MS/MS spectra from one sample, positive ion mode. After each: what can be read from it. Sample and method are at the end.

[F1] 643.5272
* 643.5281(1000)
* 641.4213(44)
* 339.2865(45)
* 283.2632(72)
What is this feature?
Tentative composition C39H72NaO5+. Observed at 12.8 min.

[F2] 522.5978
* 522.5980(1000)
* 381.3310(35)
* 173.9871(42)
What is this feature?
Tentative composition C36H76N+. Observed at 12.9 min.

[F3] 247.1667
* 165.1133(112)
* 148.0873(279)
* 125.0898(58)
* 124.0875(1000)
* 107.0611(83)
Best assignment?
Tentative composition C12H19N6+. Confidence 0.74. Observed at 13.2 min.

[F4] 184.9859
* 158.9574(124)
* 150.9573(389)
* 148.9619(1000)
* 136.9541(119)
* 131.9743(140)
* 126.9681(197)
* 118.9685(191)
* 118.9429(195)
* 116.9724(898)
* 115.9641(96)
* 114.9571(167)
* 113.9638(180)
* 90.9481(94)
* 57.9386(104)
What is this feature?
Reads as inorganic or metal-containing ion. Confidence 0.80. Observed at 13.2 min.

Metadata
Source given for the study: food metagenome
Mass spectrometer: maXis
Food category: beverage_nonalcoholic
Setting: liquid
Method: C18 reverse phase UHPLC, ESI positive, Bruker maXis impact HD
Extract: ethanol-water (9:1)
Material: beverage
Project: GFOP - Food - Beverage - Data set 1
Accession: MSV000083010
